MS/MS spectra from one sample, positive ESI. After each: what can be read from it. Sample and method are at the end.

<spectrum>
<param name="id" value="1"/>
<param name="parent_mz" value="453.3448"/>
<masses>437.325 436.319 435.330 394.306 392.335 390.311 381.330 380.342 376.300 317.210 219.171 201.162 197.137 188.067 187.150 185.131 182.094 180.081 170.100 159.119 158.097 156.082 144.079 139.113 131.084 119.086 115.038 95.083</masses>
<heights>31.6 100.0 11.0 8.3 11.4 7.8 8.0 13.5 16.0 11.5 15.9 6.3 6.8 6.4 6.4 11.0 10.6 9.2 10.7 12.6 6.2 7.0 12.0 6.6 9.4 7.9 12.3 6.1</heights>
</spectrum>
Neutral losses: NH3 to 436.319. Fragments with one fitting formula: 119.086 C9H11+, 115.038 C5H7O3+. Formula candidates: C27H46N2NaO2+ (score 0.16, explains 61%); C23H50ClN2O4+ (score 0.08, explains 46%). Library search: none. Retention 7.2 min.

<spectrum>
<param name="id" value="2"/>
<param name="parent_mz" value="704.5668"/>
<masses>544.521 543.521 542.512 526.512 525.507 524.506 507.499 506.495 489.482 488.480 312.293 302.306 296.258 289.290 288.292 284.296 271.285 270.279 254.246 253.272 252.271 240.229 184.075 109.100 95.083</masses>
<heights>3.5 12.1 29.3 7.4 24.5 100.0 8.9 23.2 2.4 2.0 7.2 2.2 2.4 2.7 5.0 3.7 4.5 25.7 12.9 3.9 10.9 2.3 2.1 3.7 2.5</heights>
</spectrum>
Ion formula probably C39H78NO9+. A better scan would help confirm this. Retention 9.1 min.

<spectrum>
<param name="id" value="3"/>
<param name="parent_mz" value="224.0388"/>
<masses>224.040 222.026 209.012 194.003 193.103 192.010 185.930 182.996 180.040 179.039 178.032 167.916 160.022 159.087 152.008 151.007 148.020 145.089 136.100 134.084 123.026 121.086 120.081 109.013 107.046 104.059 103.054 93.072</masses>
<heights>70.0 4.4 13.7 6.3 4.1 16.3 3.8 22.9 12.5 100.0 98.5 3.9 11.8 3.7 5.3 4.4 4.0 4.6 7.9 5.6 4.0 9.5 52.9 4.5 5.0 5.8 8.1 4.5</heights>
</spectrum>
Neutral losses: CH2O2 + H2O to 160.022. Fragments with one fitting formula: 103.054 C8H7+. No formula scored well. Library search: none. Retention 3.3 min.

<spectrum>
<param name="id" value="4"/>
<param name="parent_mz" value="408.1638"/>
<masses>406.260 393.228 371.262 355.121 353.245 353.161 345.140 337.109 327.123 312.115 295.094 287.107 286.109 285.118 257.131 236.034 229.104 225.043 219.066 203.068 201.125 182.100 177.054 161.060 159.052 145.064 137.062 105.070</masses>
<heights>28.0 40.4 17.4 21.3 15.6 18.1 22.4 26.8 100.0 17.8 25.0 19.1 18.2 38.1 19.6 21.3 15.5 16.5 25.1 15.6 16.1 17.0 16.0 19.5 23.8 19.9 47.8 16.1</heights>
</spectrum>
Ion formula probably C20H26NO8+. A better scan would help confirm this. Retention 3.8 min.

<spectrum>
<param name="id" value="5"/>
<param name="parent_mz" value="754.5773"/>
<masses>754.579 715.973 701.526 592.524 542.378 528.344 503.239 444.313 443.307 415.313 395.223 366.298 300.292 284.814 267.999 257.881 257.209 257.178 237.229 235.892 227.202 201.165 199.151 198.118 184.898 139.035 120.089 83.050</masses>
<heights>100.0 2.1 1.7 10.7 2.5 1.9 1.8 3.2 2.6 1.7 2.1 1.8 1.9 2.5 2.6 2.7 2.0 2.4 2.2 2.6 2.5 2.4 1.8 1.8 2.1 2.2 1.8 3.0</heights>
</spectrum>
Ion formula probably C41H81NNaO9+. This ion alone may not settle the call. Retention 9.6 min.

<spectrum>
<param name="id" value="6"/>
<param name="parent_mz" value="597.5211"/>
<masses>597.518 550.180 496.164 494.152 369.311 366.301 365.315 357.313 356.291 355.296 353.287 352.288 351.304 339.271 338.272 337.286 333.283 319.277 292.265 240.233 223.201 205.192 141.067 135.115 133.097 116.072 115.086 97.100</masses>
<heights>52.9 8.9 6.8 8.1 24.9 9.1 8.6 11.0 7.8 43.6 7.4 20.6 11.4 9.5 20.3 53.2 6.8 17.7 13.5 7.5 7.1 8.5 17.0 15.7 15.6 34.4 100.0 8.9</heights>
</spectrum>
Composition C35H69N2O5+; not identified further. A better scan would help confirm this. Retention 8.6 min.

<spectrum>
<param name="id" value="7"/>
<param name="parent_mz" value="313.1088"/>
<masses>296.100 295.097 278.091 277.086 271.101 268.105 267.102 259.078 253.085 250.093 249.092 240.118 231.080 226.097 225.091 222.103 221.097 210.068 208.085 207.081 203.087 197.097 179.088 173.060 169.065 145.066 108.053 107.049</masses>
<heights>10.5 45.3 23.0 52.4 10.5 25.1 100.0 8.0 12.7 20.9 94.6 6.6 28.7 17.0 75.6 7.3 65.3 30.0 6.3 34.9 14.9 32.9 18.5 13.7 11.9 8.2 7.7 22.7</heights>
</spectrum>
C18H17O5+; most likely C18H16O5 as [M+H]+. No structure assigned. Retention 3.6 min.

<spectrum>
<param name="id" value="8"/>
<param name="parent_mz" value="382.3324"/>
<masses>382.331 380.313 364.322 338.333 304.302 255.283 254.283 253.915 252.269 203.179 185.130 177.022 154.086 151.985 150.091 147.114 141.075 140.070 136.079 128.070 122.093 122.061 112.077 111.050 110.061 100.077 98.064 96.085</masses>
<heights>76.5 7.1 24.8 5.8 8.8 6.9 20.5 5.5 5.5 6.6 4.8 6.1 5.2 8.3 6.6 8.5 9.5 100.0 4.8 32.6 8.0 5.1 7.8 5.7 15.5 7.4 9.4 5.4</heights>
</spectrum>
Ion formula probably C23H44NO3+. Retention 8.7 min.
Assigned peaks: 128.070: C6H10NO2+; 140.070: C7H10NO2+; 150.091: C9H12NO+; 154.086: C8H12NO2+; 203.179: C15H23+; 252.269: C17H34N+; 254.283: C17H36N+; 364.322: C23H42NO2+ (H2O lost); 382.331: precursor

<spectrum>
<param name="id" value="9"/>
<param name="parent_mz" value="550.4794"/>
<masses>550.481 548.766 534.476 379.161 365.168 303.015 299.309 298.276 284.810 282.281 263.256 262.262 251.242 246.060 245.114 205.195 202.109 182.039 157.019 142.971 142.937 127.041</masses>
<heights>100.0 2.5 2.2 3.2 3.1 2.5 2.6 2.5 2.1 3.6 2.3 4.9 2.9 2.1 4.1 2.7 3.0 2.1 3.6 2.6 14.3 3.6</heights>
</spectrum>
Ion formula probably C32H65NNaO4+. This ion alone may not settle the call. Retention 9.5 min.

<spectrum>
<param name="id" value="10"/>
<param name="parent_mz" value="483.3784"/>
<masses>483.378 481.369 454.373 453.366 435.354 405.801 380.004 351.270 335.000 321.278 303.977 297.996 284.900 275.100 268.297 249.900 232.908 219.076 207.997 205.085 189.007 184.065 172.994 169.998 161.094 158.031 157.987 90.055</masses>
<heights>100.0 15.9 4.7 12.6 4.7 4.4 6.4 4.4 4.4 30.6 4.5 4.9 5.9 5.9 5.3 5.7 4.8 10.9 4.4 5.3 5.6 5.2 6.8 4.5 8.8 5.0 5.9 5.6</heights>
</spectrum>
Neutral losses: CH2O to 453.366. Fragments with one fitting formula: 90.055 C3H8NO2+. No formula scored well. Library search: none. Retention 8.0 min.

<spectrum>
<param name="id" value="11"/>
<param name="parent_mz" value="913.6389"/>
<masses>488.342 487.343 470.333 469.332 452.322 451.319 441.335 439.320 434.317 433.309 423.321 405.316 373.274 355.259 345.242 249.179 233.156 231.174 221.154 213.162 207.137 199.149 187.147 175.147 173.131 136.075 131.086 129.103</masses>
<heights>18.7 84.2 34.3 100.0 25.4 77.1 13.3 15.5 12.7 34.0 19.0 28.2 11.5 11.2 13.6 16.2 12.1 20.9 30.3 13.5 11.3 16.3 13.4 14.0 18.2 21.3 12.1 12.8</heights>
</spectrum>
Fragments with one fitting formula: 136.075 C8H10NO+. Possible markers: 136.075 (tyrosine immonium). No formula scored well. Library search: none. Retention 4.9 min.

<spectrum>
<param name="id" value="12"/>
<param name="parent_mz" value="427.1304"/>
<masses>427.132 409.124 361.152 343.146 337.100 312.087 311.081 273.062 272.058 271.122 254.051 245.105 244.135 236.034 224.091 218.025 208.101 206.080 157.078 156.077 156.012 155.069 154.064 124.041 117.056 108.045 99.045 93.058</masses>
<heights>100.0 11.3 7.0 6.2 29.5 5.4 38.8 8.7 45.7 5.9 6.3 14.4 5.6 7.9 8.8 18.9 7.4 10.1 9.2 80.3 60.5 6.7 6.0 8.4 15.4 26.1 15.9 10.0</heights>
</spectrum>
Fragments with one fitting formula: 156.077 C6H10N3O2+, 108.045 C6H6NO+. No formula scored well. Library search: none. Retention 3.6 min.

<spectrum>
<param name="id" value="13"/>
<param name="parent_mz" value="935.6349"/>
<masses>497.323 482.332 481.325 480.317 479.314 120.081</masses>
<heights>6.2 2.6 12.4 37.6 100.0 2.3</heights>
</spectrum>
Ion formula probably C58H88NaO8+. Retention 6.4 min.
Assigned peaks: 497.323: C29H46NaO5+

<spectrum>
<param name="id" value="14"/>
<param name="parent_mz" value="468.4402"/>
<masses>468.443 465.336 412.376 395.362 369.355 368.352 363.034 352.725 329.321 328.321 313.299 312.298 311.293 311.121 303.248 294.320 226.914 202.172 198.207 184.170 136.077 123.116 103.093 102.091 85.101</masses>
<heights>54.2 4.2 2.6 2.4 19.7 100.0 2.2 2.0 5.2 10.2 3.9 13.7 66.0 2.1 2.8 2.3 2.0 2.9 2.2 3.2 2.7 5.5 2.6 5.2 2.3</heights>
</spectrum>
Tentatively CCCCCCCCCCCCCCCCCC(=O)OCCN1C(C)(C)CC(O)CC1(C)C or a related isomer (C29H57NO3, [M+H]+). Likely class: Fatty Acyls. Retention 7.5 min.
Possible structures for C29H57NO3 [M+H]+ (probability): 0.61 CCCCCCCCCCCCCCCCCC(=O)OCCN1C(C)(C)CC(O)CC1(C)C; 0.39 none of these
Assigned peaks: 102.091: C5H12NO+; 123.116: C9H15+; 311.293: C20H39O2+; 328.321: C20H42NO2+; 368.352: C23H46NO2+; 468.443: precursor

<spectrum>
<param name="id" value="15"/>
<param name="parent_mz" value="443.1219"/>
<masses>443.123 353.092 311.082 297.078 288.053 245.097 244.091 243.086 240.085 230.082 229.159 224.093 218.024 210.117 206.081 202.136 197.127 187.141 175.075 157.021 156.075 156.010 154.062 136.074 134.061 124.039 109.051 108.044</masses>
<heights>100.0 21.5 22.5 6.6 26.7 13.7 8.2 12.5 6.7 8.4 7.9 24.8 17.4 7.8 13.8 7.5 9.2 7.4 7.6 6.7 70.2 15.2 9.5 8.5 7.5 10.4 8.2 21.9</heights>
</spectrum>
C17H23N4O8S+; most likely C17H22N4O8S as [M+H]+. No structure assigned. Likely class: Benzene and substituted derivatives. A better scan would help confirm this. Retention 3.4 min.
Possible structures for C17H22N4O8S [M+H]+ (probability): 0.16 COc1cc(NS(=O)(=O)c2ccc(NC3OCC(O)C(O)C3O)cc2)nc(OC)n1 (in silico); 0.84 none of these
Assigned peaks: 108.044: C6H6NO+; 109.051: C4H5N4+; 124.039: C6H6NO2+; 136.074: C6H8N4+•; 154.062: C6H8N3O2+; 156.010: C6H6NO2S+; 175.075: C11H11O2+; 206.081: C11H12NO3+; 230.082: C13H12NO3+; 240.085: C11H14NO5+; 245.097: C6H17N2O8+; 288.053: C11H14NO6S+; 297.078: C14H17O5S+; 311.082: C14H17NO5S+•; 443.123: precursor

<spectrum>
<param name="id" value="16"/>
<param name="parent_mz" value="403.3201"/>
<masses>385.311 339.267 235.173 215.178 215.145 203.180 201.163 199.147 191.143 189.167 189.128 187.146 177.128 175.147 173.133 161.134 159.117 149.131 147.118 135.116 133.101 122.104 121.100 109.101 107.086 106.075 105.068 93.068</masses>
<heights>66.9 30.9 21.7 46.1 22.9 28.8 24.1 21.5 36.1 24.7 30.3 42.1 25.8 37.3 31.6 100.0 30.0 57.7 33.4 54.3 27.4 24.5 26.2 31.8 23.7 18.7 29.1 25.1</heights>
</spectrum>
Composition C26H43O3+; not identified further. Retention 6.6 min.

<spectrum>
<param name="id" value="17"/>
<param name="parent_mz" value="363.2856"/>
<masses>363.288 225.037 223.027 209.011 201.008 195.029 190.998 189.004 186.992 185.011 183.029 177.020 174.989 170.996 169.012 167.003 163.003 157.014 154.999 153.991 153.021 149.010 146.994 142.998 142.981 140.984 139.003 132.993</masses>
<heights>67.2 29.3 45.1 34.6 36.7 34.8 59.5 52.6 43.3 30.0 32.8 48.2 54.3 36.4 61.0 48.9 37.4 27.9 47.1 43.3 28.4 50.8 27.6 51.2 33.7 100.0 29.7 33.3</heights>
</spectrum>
Fragments with one fitting formula: 157.014 C6H5O5+, 142.998 C5H3O5+. No formula scored well. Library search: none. Retention 7.8 min.

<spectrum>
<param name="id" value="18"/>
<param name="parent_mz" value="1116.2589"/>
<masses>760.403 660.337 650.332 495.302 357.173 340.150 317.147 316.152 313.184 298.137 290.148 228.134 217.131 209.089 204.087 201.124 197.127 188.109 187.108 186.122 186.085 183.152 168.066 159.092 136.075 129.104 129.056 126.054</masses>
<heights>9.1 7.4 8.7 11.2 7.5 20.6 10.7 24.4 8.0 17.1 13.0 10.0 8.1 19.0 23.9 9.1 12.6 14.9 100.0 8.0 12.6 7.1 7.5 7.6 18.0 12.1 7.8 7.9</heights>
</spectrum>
Fragments with one fitting formula: 136.075 C8H10NO+. Possible markers: 136.075 (tyrosine immonium). No formula scored well. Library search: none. Retention 5.2 min.

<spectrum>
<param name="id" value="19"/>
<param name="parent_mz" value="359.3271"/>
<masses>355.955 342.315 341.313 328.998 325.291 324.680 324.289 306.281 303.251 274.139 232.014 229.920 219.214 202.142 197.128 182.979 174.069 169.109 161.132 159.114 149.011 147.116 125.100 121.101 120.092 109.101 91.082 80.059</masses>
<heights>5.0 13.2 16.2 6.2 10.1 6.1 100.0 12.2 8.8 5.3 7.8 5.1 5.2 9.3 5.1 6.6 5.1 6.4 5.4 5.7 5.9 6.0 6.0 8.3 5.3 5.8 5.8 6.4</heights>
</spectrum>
Ion formula probably C20H43N2O3+. A better scan would help confirm this. Retention 4.9 min.
Assigned peaks: 109.101: C8H13+; 121.101: C9H13+; 147.116: C11H15+; 161.132: C12H17+; 324.289: C20H38NO2+ (H2O + NH3 lost)

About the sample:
Organism or sample type: Mus musculus
MS platform: impact
Health: healthy
Material: caecum tissue
Extract: methanol-water (1:1)
Method: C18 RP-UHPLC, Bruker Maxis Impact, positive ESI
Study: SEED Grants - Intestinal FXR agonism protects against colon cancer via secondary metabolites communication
